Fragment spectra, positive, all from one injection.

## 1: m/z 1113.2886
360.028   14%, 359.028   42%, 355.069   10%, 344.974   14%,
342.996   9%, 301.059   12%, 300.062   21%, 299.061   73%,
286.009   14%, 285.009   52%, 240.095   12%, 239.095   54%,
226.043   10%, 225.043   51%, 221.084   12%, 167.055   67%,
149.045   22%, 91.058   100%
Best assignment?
Reads as siloxane background ion. RT = 3969 s

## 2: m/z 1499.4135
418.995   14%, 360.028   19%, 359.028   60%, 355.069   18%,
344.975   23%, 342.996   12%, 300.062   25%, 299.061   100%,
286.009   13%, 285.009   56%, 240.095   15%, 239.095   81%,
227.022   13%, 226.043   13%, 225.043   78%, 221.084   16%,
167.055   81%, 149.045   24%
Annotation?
Reads as siloxane background ion. RT = 3971 s

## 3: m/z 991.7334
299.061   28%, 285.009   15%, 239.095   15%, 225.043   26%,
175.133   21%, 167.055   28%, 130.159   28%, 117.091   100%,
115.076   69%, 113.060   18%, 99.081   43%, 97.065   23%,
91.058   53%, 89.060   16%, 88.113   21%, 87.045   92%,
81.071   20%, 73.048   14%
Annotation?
Small ions: 130.159 C8H20N+, 89.060 C4H9O2+, 88.113 C5H14N+, 87.045 C4H7O2+, 81.071 C6H9+. Often a marker: 89.060 (polyethylene glycol unit); isomers are possible. No formula scored well. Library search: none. RT = 3972 s

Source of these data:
Organism or sample type: Theonella swinhoei
Mass spectrometer: Q Exactive
Sample metadata: strain: yellow chemotype
Project: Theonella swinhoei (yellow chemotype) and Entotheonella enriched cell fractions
